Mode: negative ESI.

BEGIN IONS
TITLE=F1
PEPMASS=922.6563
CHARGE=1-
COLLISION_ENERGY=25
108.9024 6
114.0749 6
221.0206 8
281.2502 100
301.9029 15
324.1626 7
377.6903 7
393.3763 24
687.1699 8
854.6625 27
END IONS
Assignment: Tentatively the lipid PE 44:2 (C49H94NO8P, [M-H+HCOONa]-). This ion alone may not settle the call. Eluted at 900 s.
Peak formulas, by exact mass: 221.0206 = C5H11NaO6P-; 281.2502 = C18H33O2-

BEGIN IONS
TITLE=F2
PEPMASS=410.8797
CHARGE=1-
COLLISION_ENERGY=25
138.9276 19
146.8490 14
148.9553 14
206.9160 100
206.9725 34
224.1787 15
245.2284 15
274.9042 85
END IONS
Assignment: Reads as inorganic or metal-containing ion. Eluted at 919 s.

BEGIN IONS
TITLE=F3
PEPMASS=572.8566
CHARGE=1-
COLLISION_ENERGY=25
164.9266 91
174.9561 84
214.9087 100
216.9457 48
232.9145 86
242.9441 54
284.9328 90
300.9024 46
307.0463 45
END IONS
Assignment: Reads as inorganic or metal-containing ion. Eluted at 920 s.

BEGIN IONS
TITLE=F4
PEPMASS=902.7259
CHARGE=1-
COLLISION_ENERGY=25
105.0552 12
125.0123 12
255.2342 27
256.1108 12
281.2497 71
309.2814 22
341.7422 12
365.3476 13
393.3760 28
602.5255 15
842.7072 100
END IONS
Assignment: Composition C51H101NO9P-; not identified further. Class: Glycerophospholipids. Eluted at 922 s.
Peak formulas, by exact mass: 105.0552 = C4H9O3-; 125.0123 = C5H3NO3-•; 255.2342 = C16H31O2-; 256.1108 = C12H19NO3P-; 281.2497 = C18H33O2-; 309.2814 = C20H37O2-; 393.3760 = C26H49O2-

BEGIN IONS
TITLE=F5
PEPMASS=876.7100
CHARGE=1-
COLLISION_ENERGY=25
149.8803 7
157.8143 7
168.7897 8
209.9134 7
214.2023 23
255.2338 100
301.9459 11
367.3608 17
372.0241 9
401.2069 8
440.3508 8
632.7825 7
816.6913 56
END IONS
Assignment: Ion C49H99NO9P-, likely [M+HCOO]- of C48H98NO7P; structure open. Eluted at 923 s.

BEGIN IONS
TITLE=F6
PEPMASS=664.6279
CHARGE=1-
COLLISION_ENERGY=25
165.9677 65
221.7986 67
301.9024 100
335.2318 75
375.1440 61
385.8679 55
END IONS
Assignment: Reads as inorganic or metal-containing ion. Eluted at 929 s.

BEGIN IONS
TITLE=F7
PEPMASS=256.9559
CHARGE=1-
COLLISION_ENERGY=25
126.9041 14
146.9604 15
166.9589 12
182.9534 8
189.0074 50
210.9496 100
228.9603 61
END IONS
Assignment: Reads as inorganic or metal-containing ion. Eluted at 946 s.

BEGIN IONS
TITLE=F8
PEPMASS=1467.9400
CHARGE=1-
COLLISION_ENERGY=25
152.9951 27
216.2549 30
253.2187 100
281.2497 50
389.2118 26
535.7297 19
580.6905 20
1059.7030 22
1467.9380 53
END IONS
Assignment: Best ion formula, uncertain: C83H137O17P2-. A better scan would help confirm this. Eluted at 947 s.
Peak formulas, by exact mass: 253.2187 = C16H29O2-; 281.2497 = C18H33O2-; 389.2118 = C19H34O6P-; 1467.9380 = C83H137O17P2- precursor

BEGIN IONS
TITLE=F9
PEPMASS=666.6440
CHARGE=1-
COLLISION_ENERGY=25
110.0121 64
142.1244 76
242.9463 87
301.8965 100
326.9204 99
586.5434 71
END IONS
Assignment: Reads as inorganic or metal-containing ion. Eluted at 947 s.

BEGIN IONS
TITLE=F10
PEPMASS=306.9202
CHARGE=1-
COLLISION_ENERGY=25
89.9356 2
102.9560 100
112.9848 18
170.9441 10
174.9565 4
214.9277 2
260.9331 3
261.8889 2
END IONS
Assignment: Reads as inorganic or metal-containing ion. Eluted at 952 s.

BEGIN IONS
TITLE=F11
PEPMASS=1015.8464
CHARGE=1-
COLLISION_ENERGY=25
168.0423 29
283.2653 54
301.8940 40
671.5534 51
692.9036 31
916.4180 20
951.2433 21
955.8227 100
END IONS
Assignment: Precursor loses C2H4O2 to 955.8227. No formula scored well. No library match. Eluted at 992 s.

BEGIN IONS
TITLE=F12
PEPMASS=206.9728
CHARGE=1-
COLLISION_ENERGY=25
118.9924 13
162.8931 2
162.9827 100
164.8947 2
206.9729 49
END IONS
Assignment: Reads as inorganic or metal-containing ion. Eluted at 996 s.

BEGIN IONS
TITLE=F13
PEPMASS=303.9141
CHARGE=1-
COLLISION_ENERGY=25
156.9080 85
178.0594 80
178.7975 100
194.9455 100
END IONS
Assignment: Reads as inorganic or metal-containing ion. Eluted at 1003 s.

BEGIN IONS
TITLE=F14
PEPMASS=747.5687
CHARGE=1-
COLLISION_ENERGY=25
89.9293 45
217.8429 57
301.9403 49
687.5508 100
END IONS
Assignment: Best ion formula, uncertain: C40H80N2O8P-. Some main peaks are unassigned, so the spectrum may be mixed. Eluted at 1012 s.

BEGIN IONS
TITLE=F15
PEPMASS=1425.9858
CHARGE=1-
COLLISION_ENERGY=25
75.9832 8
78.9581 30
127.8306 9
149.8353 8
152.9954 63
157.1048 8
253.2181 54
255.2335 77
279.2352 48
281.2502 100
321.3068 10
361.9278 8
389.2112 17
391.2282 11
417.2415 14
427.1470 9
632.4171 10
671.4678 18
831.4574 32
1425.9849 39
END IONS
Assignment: Best ion formula, uncertain: C79H143O17P2-. Eluted at 1035 s.
Peak formulas, by exact mass: 152.9954 = C3H6O5P-; 253.2181 = C16H29O2-; 255.2335 = C16H31O2-; 281.2502 = C18H33O2-; 389.2112 = C19H34O6P-; 391.2282 = C26H31O3-; 417.2415 = C21H38O6P-; 1425.9849 = C79H143O17P2- precursor

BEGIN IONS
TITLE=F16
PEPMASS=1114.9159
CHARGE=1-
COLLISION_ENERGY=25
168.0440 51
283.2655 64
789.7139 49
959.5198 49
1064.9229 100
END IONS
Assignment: Best ion formula, uncertain: C72H121O8-. What was isolated is the M+1 isotope of that ion. Eluted at 1044 s.

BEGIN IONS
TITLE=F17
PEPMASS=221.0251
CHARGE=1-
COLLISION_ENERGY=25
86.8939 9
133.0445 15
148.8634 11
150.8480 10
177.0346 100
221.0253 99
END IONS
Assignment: Precursor loses CO2 to 177.0346. Candidate ion formulas, none certain: C6H9N2O5S-, score 0.11. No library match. Eluted at 1055 s.

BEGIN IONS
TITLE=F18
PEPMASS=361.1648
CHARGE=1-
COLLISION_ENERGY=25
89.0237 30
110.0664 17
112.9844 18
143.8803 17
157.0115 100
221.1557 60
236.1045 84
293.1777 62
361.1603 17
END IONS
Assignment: Ion C18H26NaO6-, likely [M-H+HCOONa]- of C17H26O4; structure open. This ion alone may not settle the call. Eluted at 1076 s.
Peak formulas, by exact mass: 89.0237 = C3H5O3-; 157.0115 = C4H6NaO5-; 221.1557 = C14H21O2-; 361.1603 = C18H26NaO6- precursor

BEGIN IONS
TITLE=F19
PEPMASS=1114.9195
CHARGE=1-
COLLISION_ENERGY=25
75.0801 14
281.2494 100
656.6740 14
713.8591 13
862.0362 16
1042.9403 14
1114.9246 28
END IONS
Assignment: Best ion formula, uncertain: C68H125NO8P-. Eluted at 1084 s.
Peak formulas, by exact mass: 281.2494 = C18H33O2-; 656.6740 = C45H86NO-; 1114.9246 = C68H125NO8P- precursor

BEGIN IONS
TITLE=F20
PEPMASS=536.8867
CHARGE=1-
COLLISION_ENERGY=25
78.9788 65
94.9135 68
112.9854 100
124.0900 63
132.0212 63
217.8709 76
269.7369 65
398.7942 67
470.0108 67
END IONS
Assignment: Reads as inorganic or metal-containing ion. Eluted at 1117 s.

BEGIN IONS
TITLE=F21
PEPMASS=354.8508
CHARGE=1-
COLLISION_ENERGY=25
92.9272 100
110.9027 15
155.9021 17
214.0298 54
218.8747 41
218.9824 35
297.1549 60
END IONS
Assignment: Reads as inorganic or metal-containing ion. Eluted at 1166 s.

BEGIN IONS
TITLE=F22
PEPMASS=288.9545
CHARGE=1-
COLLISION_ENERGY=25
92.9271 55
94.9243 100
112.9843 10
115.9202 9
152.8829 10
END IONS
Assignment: Reads as inorganic or metal-containing ion. The spectrum may be mixed. Eluted at 1176 s.

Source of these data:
Organism: Homo sapiens
MS platform: ABI Sciex 6600 TripleTOF
Preparation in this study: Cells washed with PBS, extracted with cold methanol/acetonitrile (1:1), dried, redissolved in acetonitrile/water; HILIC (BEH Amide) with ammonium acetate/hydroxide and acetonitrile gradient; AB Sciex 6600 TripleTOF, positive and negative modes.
This injection: genotype: wild type; material: Cultured cells; strain: PLC/PRF/5 (PLC) hepatocellular carcinoma cell line; chromatography: HILIC; ACQUITY UPLC BEH Amide (100 x 2.1mm,1.7um)
Title: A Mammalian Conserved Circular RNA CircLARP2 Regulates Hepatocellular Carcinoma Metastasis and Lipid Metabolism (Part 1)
